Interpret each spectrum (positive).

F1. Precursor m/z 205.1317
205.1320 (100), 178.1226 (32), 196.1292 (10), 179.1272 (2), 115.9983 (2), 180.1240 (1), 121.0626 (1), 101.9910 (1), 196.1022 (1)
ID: Tentative composition C10H18N2NaO+. A better scan would help confirm this. It comes off at 2.9 min.

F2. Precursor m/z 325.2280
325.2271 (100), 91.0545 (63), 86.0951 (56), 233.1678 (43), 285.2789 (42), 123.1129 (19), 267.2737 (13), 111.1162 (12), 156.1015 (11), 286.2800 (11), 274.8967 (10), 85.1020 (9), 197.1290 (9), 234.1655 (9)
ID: Ion formula C21H29N2O+; adduct and structure open. It comes off at 3.0 min.

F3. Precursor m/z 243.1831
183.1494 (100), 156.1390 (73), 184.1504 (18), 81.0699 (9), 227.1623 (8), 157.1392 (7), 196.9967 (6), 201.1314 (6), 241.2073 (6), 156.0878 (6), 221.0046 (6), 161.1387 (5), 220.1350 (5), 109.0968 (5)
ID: Low-mass fragments fit 156.1390 C9H18NO+, 81.0699 C6H9+. It comes off at 2.9 min.

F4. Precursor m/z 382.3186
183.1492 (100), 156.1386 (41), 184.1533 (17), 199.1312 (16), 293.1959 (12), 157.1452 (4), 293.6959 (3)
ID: Tentative composition C20H40N5O2+. Another ion of the same compound would help confirm this. (p = 0.82). It comes off at 2.9 min.
Assigned peaks: 183.1492 C10H19N2O+; 156.1386 C9H18NO+

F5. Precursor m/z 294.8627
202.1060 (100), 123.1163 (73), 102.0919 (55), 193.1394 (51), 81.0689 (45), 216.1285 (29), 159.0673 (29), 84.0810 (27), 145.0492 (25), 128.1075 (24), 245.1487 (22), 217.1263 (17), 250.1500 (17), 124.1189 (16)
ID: Low-mass fragments fit 84.0810 C5H10N+. Possible markers: 84.0810 (lysine or pipecolate immonium). It comes off at 2.8 min.

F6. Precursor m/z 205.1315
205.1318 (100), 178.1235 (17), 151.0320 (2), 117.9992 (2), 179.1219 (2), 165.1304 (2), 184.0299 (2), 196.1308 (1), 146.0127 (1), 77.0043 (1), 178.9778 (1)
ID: Ion formula C10H18N2NaO+; adduct and structure open. A better scan would help confirm this. It comes off at 3.0 min.

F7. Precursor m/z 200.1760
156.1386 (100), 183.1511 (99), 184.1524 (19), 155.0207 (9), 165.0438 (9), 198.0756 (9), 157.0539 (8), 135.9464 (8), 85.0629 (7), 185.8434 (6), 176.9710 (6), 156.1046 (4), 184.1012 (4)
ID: Ion formula C10H22N3O+; adduct and structure open. Another ion of the same compound would help confirm this. It comes off at 2.9 min.

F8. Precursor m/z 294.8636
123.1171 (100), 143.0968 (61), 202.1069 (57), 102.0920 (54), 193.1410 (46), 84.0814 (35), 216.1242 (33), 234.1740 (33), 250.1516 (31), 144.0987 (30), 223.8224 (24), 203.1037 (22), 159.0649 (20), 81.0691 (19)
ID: Low-mass fragments fit 84.0814 C5H10N+, 81.0691 C6H9+. Possible markers: 84.0814 (lysine or pipecolate immonium). It comes off at 2.7 min.

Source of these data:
MS platform: maXis
Run type: blank
Title: AMG 500 09202016
